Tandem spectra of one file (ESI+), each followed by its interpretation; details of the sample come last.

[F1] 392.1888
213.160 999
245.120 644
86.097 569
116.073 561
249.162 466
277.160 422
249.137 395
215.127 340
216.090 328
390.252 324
Low-mass fragments fit 116.073 C5H10NO2+, 86.097 C5H12N+. RT = 2.3 min

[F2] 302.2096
171.114 999 C8H15N2O2+ (C6H13NO2 lost)
143.118 773 C7H15N2O+ (C7H13NO3 lost)
157.139 276
185.129 252 C9H17N2O2+ (C5H11NO2 lost)
172.118 239
86.097 186 C5H12N+
116.072 180 C5H10NO2+ (C9H18N2O2 lost)
132.103 132 C6H14NO2+ (C8H14N2O2 lost)
231.171 112 C11H23N2O3+ (C3H5NO lost)
144.117 94
Best ion formula, uncertain: C14H28N3O4+. RT = 2.2 min.
Ranked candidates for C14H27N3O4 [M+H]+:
Gly-Leu-Leu, CC(C)CC(NC(=O)C(CC(C)C)NC(=O)CN)C(=O)O, p=0.08
Ala-Val-Leu, CC(C)CC(NC(=O)C(NC(=O)C(C)N)C(C)C)C(=O)O, p=0.08
Gly-Leu-Ile, CCC(C)C(NC(=O)C(CC(C)C)NC(=O)CN)C(=O)O, p=0.07
Gly-Ile-Leu, CCC(C)C(NC(=O)CN)C(=O)NC(CC(C)C)C(=O)O, p=0.07
Gly-Ile-Ile, CCC(C)C(NC(=O)C(NC(=O)CN)C(C)CC)C(=O)O, p=0.06
none of these, p=0.64

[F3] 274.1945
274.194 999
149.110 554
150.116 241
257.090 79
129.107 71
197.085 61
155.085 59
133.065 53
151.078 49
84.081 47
Candidate ion formulas, none certain: C16H24N3O+ (score 0.29, explains 36%). Low-mass fragments fit 84.081 C5H10N+. RT = 2.3 min

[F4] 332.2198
213.162 999 C11H21N2O2+ (C4H9NO3 lost)
86.096 666 C5H12N+
201.124 605 C9H17N2O3+ (C6H13NO2 lost)
185.168 519 C10H21N2O+ (C5H9NO4 lost)
330.235 270
173.129 266 C8H17N2O2+ (C7H13NO3 lost)
330.189 254
185.128 243 C9H17N2O2+ (C6H13NO3 lost)
332.221 238 C15H30N3O5+ (precursor)
187.146 230 C9H19N2O2+ (C6H11NO3 lost)
Ion C15H30N3O5+, likely [M+H]+ of C15H29N3O5; structure open. This scan alone may not settle the call. RT = 2.3 min

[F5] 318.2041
159.114 999 C7H15N2O2+ (C7H13NO3 lost)
187.110 846 C8H15N2O3+ (C6H13NO2 lost)
86.096 807 C5H12N+
199.144 631 C10H19N2O2+ (C4H9NO3 lost)
318.201 596 C14H28N3O5+ (precursor)
316.215 488
143.117 462 C7H15N2O+ (C7H13NO4 lost)
173.129 433 C8H17N2O2+ (C6H11NO3 lost)
171.119 403 C13H15+ (CH13N3O5 lost)
316.171 400
Ion C14H28N3O5+, likely [M+H]+ of C14H27N3O5; structure open. This scan alone may not settle the call. RT = 2.2 min

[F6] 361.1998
361.202 999 C16H29N2O7+ (precursor)
225.162 659 C12H21N2O2+ (C4H8O5 lost)
232.120 376 C10H18NO5+ (C6H11NO2 lost)
186.115 365 C9H16NO3+ (C7H13NO4 lost)
139.077 302 C8H11O2+
200.129 271 C10H18NO3+ (C6H11NO4 lost)
86.096 269 C5H12N+
229.123 204
183.116 203 C9H15N2O2+ (C7H14O5 lost)
140.109 184 C8H14NO+
Best ion formula, uncertain: C16H29N2O7+. This scan alone may not settle the call. RT = 2.2 min

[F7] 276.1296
259.103 999 C12H19O4S+ (NH3 lost)
276.130 985 C12H22NO4S+ (precursor)
163.077 937 C10H11O2+ (C2H11NO2S lost)
135.082 630 C9H11O+ (C3H11NO3S lost)
181.087 415 C10H13O3+ (C2H9NOS lost)
149.110 347
199.098 315 C10H15O4+ (C2H7NS lost)
260.107 293
150.116 226
129.102 221
Best ion formula, uncertain: C12H22NO4S+. This scan alone may not settle the call. RT = 2.4 min

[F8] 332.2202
173.129 999 C8H17N2O2+ (C7H13NO3 lost)
201.125 928 C9H17N2O3+ (C6H13NO2 lost)
86.096 375 C5H12N+
128.106 247
332.221 228 C15H30N3O5+ (precursor)
129.105 226
116.072 167 C5H10NO2+
174.131 162
101.072 153 C4H9N2O+
84.080 135 C5H10N+
Ion C15H30N3O5+, likely [M+H]+ of C15H29N3O5; structure open. This scan alone may not settle the call. RT = 2.2 min.
Ranked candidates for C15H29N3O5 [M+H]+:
Thr-Val-Leu, CC(C)CC(NC(=O)C(NC(=O)C(N)C(C)O)C(C)C)C(=O)O, p=0.10
Ser-Ile-Ile, CCC(C)C(NC(=O)C(NC(=O)C(N)CO)C(C)CC)C(=O)O, p=0.08
Ser-Ile-Leu, CCC(C)C(NC(=O)C(N)CO)C(=O)NC(CC(C)C)C(=O)O, p=0.08
Ser-Leu-Leu, CC(C)CC(NC(=O)C(CC(C)C)NC(=O)C(N)CO)C(=O)O, p=0.08
Ser-Leu-Ile, CCC(C)C(NC(=O)C(CC(C)C)NC(=O)C(N)CO)C(=O)O, p=0.05
none of these, p=0.61

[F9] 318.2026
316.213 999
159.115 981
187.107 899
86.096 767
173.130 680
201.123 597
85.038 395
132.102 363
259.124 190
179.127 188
Low-mass fragments fit 86.096 C5H12N+. RT = 2.2 min

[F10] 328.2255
116.071 999 C5H10NO2+
213.162 823 C11H21N2O2+ (C5H9NO2 lost)
185.167 642 C10H21N2O+ (C6H9NO3 lost)
328.225 577 C16H30N3O4+ (precursor)
86.097 331 C5H12N+
120.082 203 C8H10N+
326.169 137
280.171 104
214.167 94
183.150 90 C10H19N2O+ (C6H11NO3 lost)
Tentatively Ile-Val-Pro, CCC(C)C(N)C(=O)NC(C(=O)N1CCCC1C(=O)O)C(C)C or a related isomer (C16H29N3O4, [M+H]+). Likely class: Carboxylic acids and derivatives. RT = 2.1 min.
Ranked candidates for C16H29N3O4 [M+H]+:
Val-Leu-Pro, CC(C)CC(NC(=O)C(N)C(C)C)C(=O)N1CCCC1C(=O)O, p=0.29
Val-Ile-Pro, CCC(C)C(NC(=O)C(N)C(C)C)C(=O)N1CCCC1C(=O)O, p=0.14
Ile-Val-Pro, CCC(C)C(N)C(=O)NC(C(=O)N1CCCC1C(=O)O)C(C)C, p=0.06
Leu-Val-Pro, CC(C)CC(N)C(=O)NC(C(=O)N1CCCC1C(=O)O)C(C)C, p=0.05
none of these, p=0.46

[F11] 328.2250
328.224 999 C16H30N3O4+ (precursor)
215.141 713 C10H19N2O3+ (C6H11NO lost)
169.134 175 C9H17N2O+ (C7H13NO3 lost)
213.163 150 C11H21N2O2+ (C5H9NO2 lost)
183.149 145 C10H19N2O+ (C6H11NO3 lost)
136.077 140 C8H10NO+ (C8H20N2O3 lost)
185.168 120 C10H21N2O+ (C6H9NO3 lost)
86.097 120 C5H12N+
216.146 114
211.144 108 C11H19N2O2+ (C5H11NO2 lost)
Tentatively Ile-Pro-Val, CCC(C)C(N)C(=O)N1CCCC1C(=O)NC(C(=O)O)C(C)C or a related isomer (C16H29N3O4, [M+H]+). RT = 2.3 min.
Ranked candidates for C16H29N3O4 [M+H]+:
Ile-Pro-Val, CCC(C)C(N)C(=O)N1CCCC1C(=O)NC(C(=O)O)C(C)C, p=0.14
Leu-Pro-Val, CC(C)CC(N)C(=O)N1CCCC1C(=O)NC(C(=O)O)C(C)C, p=0.06
Leu-Val-Pro, CC(C)CC(N)C(=O)NC(C(=O)N1CCCC1C(=O)O)C(C)C, p=0.03
none of these, p=0.77

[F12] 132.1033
132.103 999 C6H14NO2+ (precursor)
86.097 787 C5H12N+ (CH2O2 lost)
85.041 75
104.012 70
113.963 70
116.034 67
115.959 56
90.052 45
Tentatively Leucine, CC(C)CC(N)C(=O)O or a related isomer (C6H13NO2, [M+H]+). Likely class: Carboxylic acids and derivatives. This scan alone may not settle the call. RT = 2.3 min.
Ranked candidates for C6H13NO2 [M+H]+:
Leucine, CC(C)CC(N)C(=O)O, p=0.56
Isoleucine, CCC(C)C(N)C(=O)O, p=0.06
none of these, p=0.38

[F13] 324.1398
324.141 999 C15H22N3O3S+ (precursor)
181.102 478
138.092 405 C8H12NO+ (C7H10N2O2S lost)
280.170 329 C14H22N3O3+ (CS lost)
307.109 234
128.053 215 C6H10NS+ (C9H12N2O3 lost)
116.073 211 C5H10NO2+
279.123 207
174.062 205
191.088 188
Ion C15H22N3O3S+, likely [M+H]+ of C15H21N3O3S; structure open. RT = 2.1 min.
Ranked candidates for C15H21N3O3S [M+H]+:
CC1(C)SC(CNC(=O)C(N)c2ccccc2)NC1C(=O)O, p=0.43
none of these, p=0.57

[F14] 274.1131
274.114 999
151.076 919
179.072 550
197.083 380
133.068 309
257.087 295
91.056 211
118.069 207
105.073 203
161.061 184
Candidate ion formulas, none certain: C12H20NO4S+ (score 0.23, explains 70%). Losses from the precursor: NH3 to 257.087. RT = 2.2 min

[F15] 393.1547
393.153 999 C16H21N6O6+ (precursor)
216.090 911
300.111 520 C14H14N5O3+ (C2H7NO3 lost)
240.088 372
359.166 284
234.115 154 C13H16NO3+ (C3H5N5O3 lost)
241.093 112
375.142 109 C16H19N6O5+ (H2O lost)
341.150 96
120.082 90 C8H10N+
[M+H]+ of C16H20N6O6; best candidate, uncertain: COC(=O)NC(C(=O)OC)C(O)Cc1c(C)nc2n(C)c3nc[nH]c3c(=O)n12. This scan alone may not settle the call. RT = 2.4 min.
Ranked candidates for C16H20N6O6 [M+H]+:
COC(=O)NC(C(=O)OC)C(O)Cc1c(C)nc2n(C)c3nc[nH]c3c(=O)n12, p=0.61
none of these, p=0.39

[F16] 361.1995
361.197 999 C16H29N2O7+ (precursor)
232.121 482 C10H18NO5+ (C6H11NO2 lost)
140.107 319 C8H14NO+
359.229 310
132.102 229 C6H14NO2+
246.140 205
183.116 195 C9H15N2O2+ (C7H14O5 lost)
225.162 162 C12H21N2O2+ (C4H8O5 lost)
201.125 153 C9H17N2O3+ (C7H12O4 lost)
186.116 143
Best ion formula, uncertain: C16H29N2O7+. This scan alone may not settle the call. RT = 2.2 min

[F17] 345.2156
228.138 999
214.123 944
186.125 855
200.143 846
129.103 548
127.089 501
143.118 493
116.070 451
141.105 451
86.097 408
Candidate ion formulas, none certain: C15H29N4O5+ (score 0.55, explains 84%); C20H29N2O3+ (score 0.33, explains 80%). If right, neutral C15H28N4O5, [M+H]+. If C15H29N4O5+: assigned ions: 228.138 C10H18N3O3+, 186.125 C8H16N3O2+, 143.118 C7H15N2O+, 141.105 C7H13N2O+, 129.103 C6H13N2O+, 127.089 C6H11N2O+, 86.097 C5H12N+. RT = 2.2 min

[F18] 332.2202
173.131 999 C8H17N2O2+ (C7H13NO3 lost)
201.123 746 C9H17N2O3+ (C6H13NO2 lost)
86.097 508 C5H12N+
332.218 497 C15H30N3O5+ (precursor)
202.128 207
188.071 198
129.103 185 C6H13N2O+
132.101 154
315.238 139
185.129 137 C9H17N2O2+ (C6H13NO3 lost)
Best ion formula, uncertain: C15H30N3O5+. RT = 2.2 min.
Ranked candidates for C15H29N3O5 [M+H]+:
Ser-Leu-Leu, CC(C)CC(NC(=O)C(CC(C)C)NC(=O)C(N)CO)C(=O)O, p=0.19
Ser-Ile-Ile, CCC(C)C(NC(=O)C(NC(=O)C(N)CO)C(C)CC)C(=O)O, p=0.09
Ser-Ile-Leu, CCC(C)C(NC(=O)C(N)CO)C(=O)NC(CC(C)C)C(=O)O, p=0.07
Ser-Leu-Ile, CCC(C)C(NC(=O)C(CC(C)C)NC(=O)C(N)CO)C(=O)O, p=0.05
Thr-Val-Leu, CC(C)CC(NC(=O)C(NC(=O)C(N)C(C)O)C(C)C)C(=O)O, p=0.04
none of these, p=0.56

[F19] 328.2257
328.226 999 C16H30N3O4+ (precursor)
215.141 852 C10H19N2O3+ (C6H11NO lost)
229.161 300
183.152 247 C10H19N2O+ (C6H11NO3 lost)
213.162 189 C11H21N2O2+ (C5H9NO2 lost)
311.195 173 C16H27N2O4+ (NH3 lost)
211.149 169
185.160 155
86.094 132
326.203 131
Ion C16H30N3O4+, likely [M+H]+ of C16H29N3O4; structure open. RT = 2.3 min.
Ranked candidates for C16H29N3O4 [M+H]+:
Ile-Pro-Val, CCC(C)C(N)C(=O)N1CCCC1C(=O)NC(C(=O)O)C(C)C, p=0.30
Leu-Pro-Val, CC(C)CC(N)C(=O)N1CCCC1C(=O)NC(C(=O)O)C(C)C, p=0.05
Ile-Val-Pro, CCC(C)C(N)C(=O)NC(C(=O)N1CCCC1C(=O)O)C(C)C, p=0.04
none of these, p=0.61

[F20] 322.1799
181.098 999 C9H13N2O2+ (C7H11NO2 lost)
138.092 469 C8H12NO+ (C8H12N2O3 lost)
116.073 334 C5H10NO2+
163.088 311 C9H11N2O+ (C7H13NO3 lost)
205.104 227
177.104 223 C10H13N2O+ (C6H11NO3 lost)
120.080 217 C8H10N+
185.097 202 C13H13O+ (C3H11N3O3 lost)
320.159 175
113.072 168 C5H9N2O+
Best ion formula, uncertain: C16H24N3O4+. This scan alone may not settle the call. RT = 2.3 min

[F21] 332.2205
173.132 999 C13H17+ (C2H13N3O5 lost)
201.127 383
116.073 295 C5H10NO2+
86.096 212 C5H12N+
120.080 193
157.136 158 C8H17N2O+ (C7H13NO4 lost)
98.098 131 C6H12N+
187.145 120 C9H19N2O2+ (C6H11NO3 lost)
202.134 114 C12H16N3+ (C3H14O5 lost)
330.133 111
Ion C15H30N3O5+, likely [M+H]+ of C15H29N3O5; structure open. This scan alone may not settle the call. RT = 2.2 min.
Ranked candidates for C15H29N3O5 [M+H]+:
Thr-Val-Leu, CC(C)CC(NC(=O)C(NC(=O)C(N)C(C)O)C(C)C)C(=O)O, p=0.10
Ser-Ile-Ile, CCC(C)C(NC(=O)C(NC(=O)C(N)CO)C(C)CC)C(=O)O, p=0.08
Ser-Ile-Leu, CCC(C)C(NC(=O)C(N)CO)C(=O)NC(CC(C)C)C(=O)O, p=0.08
Ser-Leu-Leu, CC(C)CC(NC(=O)C(CC(C)C)NC(=O)C(N)CO)C(=O)O, p=0.08
Ser-Leu-Ile, CCC(C)C(NC(=O)C(CC(C)C)NC(=O)C(N)CO)C(=O)O, p=0.05
none of these, p=0.61

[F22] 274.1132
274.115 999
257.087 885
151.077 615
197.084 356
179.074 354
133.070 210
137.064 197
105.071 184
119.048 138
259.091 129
Candidate ion formulas, none certain: C12H20NO4S+ (score 0.59, explains 74%). If C12H20NO4S+: assigned ions: 257.087 C12H17O4S+, 179.074 C7H15O3S+, 151.077 C9H11O2+, 137.064 C5H13O2S+, 133.070 C6H13OS+, 105.071 C8H9+. Losses from the precursor: NH3 to 257.087. RT = 2.2 min

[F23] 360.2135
229.120 999 C10H17N2O4+ (C6H13NO2 lost)
360.214 991 C16H30N3O6+ (precursor)
243.140 642
86.096 604 C5H12N+
201.124 478 C9H17N2O3+ (C7H13NO3 lost)
140.108 398 C8H14NO+
261.147 260 C11H21N2O5+ (C5H9NO lost)
197.135 231 C15H17+ (CH13N3O6 lost)
358.201 226
358.240 212
Ion C16H30N3O6+, likely [M+H]+ of C16H29N3O6; structure open. This scan alone may not settle the call. RT = 2.4 min

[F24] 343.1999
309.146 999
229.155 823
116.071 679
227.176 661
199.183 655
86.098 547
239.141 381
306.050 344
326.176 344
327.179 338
Candidate ion formulas, none certain: C15H27N4O5+ (score 0.38, explains 57%). Losses from the precursor: NH3 to 326.176. Low-mass fragments fit 116.071 C5H10NO2+, 86.098 C5H12N+. RT = 2.3 min

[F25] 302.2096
171.114 999 C8H15N2O2+ (C6H13NO2 lost)
143.120 391 C7H15N2O+ (C7H13NO3 lost)
86.097 245 C5H12N+
129.100 148
116.070 114 C5H10NO2+ (C9H18N2O2 lost)
185.134 109
198.152 100 C11H20NO2+ (C3H8N2O2 lost)
283.172 95
126.094 93 C7H12NO+ (C7H16N2O3 lost)
199.062 84
Ion C14H28N3O4+, likely [M+H]+ of C14H27N3O4; structure open. This scan alone may not settle the call. RT = 2.2 min.
Ranked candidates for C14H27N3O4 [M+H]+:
Ala-Leu-Val, CC(C)CC(NC(=O)C(C)N)C(=O)NC(C(=O)O)C(C)C, p=0.16
Ala-Ile-Val, CCC(C)C(NC(=O)C(C)N)C(=O)NC(C(=O)O)C(C)C, p=0.08
Ala-Val-Leu, CC(C)CC(NC(=O)C(NC(=O)C(C)N)C(C)C)C(=O)O, p=0.03
none of these, p=0.73

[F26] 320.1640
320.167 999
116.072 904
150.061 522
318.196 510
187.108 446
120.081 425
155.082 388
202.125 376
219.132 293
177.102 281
Low-mass fragments fit 116.072 C5H10NO2+. RT = 2.3 min

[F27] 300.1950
116.072 999 C5H10NO2+ (C9H16N2O2 lost)
157.136 425 C8H17N2O+ (C6H9NO3 lost)
86.097 402 C5H12N+
185.129 337 C9H17N2O2+ (C5H9NO2 lost)
117.073 226
227.187 150
126.057 133 C6H8NO2+ (C8H18N2O2 lost)
185.088 127
257.246 127
289.174 127
Ion C14H26N3O4+, likely [M+H]+ of C14H25N3O4; structure open. This scan alone may not settle the call. RT = 2.1 min.
Ranked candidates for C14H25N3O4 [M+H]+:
Leu-Ala-Pro, CC(C)CC(N)C(=O)NC(C)C(=O)N1CCCC1C(=O)O, p=0.15
Ala-Leu-Pro, CC(C)CC(NC(=O)C(C)N)C(=O)N1CCCC1C(=O)O, p=0.12
Ile-Ala-Pro, CCC(C)C(N)C(=O)NC(C)C(=O)N1CCCC1C(=O)O, p=0.11
Ala-Ile-Pro, CCC(C)C(NC(=O)C(C)N)C(=O)N1CCCC1C(=O)O, p=0.08
none of these, p=0.54

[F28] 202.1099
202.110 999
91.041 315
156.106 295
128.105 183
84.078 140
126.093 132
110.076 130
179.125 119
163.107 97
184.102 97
Best ion formula, uncertain: C9H16NO4+. This scan alone may not settle the call. RT = 2.3 min

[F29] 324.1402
324.138 999 C15H22N3O3S+ (precursor)
307.116 226 C15H19N2O3S+ (NH3 lost)
181.099 182 C9H13N2O2+ (C6H9NOS lost)
147.095 142 C6H15N2S+ (C9H7NO3 lost)
189.070 136 C7H13N2O2S+ (C8H9NO lost)
185.095 125 C8H13N2O3+ (C7H9NS lost)
322.170 110
86.097 108 C5H12N+
160.046 103
128.054 102 C6H10NS+ (C9H12N2O3 lost)
Best ion formula, uncertain: C15H22N3O3S+. This scan alone may not settle the call. RT = 2.1 min.
Ranked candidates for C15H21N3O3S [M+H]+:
CC1(C)SC(CNC(=O)C(N)c2ccccc2)NC1C(=O)O, p=0.27
none of these, p=0.73

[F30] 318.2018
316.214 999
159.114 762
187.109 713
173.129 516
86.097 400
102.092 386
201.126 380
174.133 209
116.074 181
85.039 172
Low-mass fragments fit 86.097 C5H12N+, 85.039 C3H5N2O+. RT = 2.2 min

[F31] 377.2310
377.231 999 C17H33N2O7+ (precursor)
323.199 935 C17H27N2O4+ (3 H2O lost)
200.129 885 C10H18NO3+ (C7H15NO4 lost)
341.213 480 C17H29N2O5+ (2 H2O lost)
164.109 295 C10H14NO+
359.226 269
182.121 196 C10H16NO2+ (C7H17NO5 lost)
86.097 186 C5H12N+
116.073 179 C5H10NO2+
324.203 172
Ion C17H33N2O7+, likely [M+H]+ of C17H32N2O7; structure open. RT = 2.2 min

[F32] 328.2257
328.228 999 C16H30N3O4+ (precursor)
86.096 529 C5H12N+
215.139 412 C10H19N2O3+ (C6H11NO lost)
211.144 303 C11H19N2O2+ (C5H11NO2 lost)
183.150 291 C10H19N2O+ (C6H11NO3 lost)
229.152 271
116.072 259 C5H10NO2+
311.206 184
311.298 179
120.083 174 C8H10N+
Ion C16H30N3O4+, likely [M+H]+ of C16H29N3O4; structure open. This scan alone may not settle the call. RT = 2.3 min.
Ranked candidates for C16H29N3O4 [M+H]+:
Ile-Pro-Val, CCC(C)C(N)C(=O)N1CCCC1C(=O)NC(C(=O)O)C(C)C, p=0.28
Leu-Pro-Val, CC(C)CC(N)C(=O)N1CCCC1C(=O)NC(C(=O)O)C(C)C, p=0.04
Ile-Val-Pro, CCC(C)C(N)C(=O)NC(C(=O)N1CCCC1C(=O)O)C(C)C, p=0.03
none of these, p=0.65

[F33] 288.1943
157.097 999 C7H13N2O2+ (C6H13NO2 lost)
129.103 622 C6H13N2O+ (C7H13NO3 lost)
116.071 557 C5H10NO2+ (C8H16N2O2 lost)
86.096 514 C5H12N+
132.104 508 C6H14NO2+ (C7H12N2O2 lost)
143.120 501 C7H15N2O+ (C6H11NO3 lost)
171.114 440 C8H15N2O2+ (C5H11NO2 lost)
288.197 379 C13H26N3O4+ (precursor)
118.087 140 C5H12NO2+ (C8H14N2O2 lost)
117.075 134
Ion C13H26N3O4+, likely [M+H]+ of C13H25N3O4; structure open. This scan alone may not settle the call. RT = 2.2 min.
Ranked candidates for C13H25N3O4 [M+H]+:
Ile-Gly-Val, CCC(C)C(N)C(=O)NCC(=O)NC(C(=O)O)C(C)C, p=0.10
Gly-Ile-Val, CCC(C)C(NC(=O)CN)C(=O)NC(C(=O)O)C(C)C, p=0.06
Gly-Leu-Val, CC(C)CC(NC(=O)CN)C(=O)NC(C(=O)O)C(C)C, p=0.04
Leu-Gly-Val, CC(C)CC(N)C(=O)NCC(=O)NC(C(=O)O)C(C)C, p=0.04
none of these, p=0.76

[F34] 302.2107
171.114 999 C8H15N2O2+ (C6H13NO2 lost)
143.119 483 C7H15N2O+ (C7H13NO3 lost)
86.096 313 C5H12N+
302.207 254 C14H28N3O4+ (precursor)
185.131 170 C9H17N2O2+ (C5H11NO2 lost)
157.134 136 C8H17N2O+ (C6H11NO3 lost)
231.172 122 C11H23N2O3+ (C3H5NO lost)
129.104 120 C6H13N2O+ (C8H15NO3 lost)
211.141 116
203.144 115
Ion C14H28N3O4+, likely [M+H]+ of C14H27N3O4; structure open. This scan alone may not settle the call. RT = 2.3 min.
Ranked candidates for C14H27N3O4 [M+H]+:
Ala-Leu-Val, CC(C)CC(NC(=O)C(C)N)C(=O)NC(C(=O)O)C(C)C, p=0.15
Ala-Ile-Val, CCC(C)C(NC(=O)C(C)N)C(=O)NC(C(=O)O)C(C)C, p=0.08
Ala-Val-Leu, CC(C)CC(NC(=O)C(NC(=O)C(C)N)C(C)C)C(=O)O, p=0.03
none of these, p=0.74

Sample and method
Sample origin: Mus musculus
Acquired on: maXis
Preparation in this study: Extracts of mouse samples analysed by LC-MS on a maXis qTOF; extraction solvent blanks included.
Model: MUP-uPA
Genotype: Cd8a knockout
Title: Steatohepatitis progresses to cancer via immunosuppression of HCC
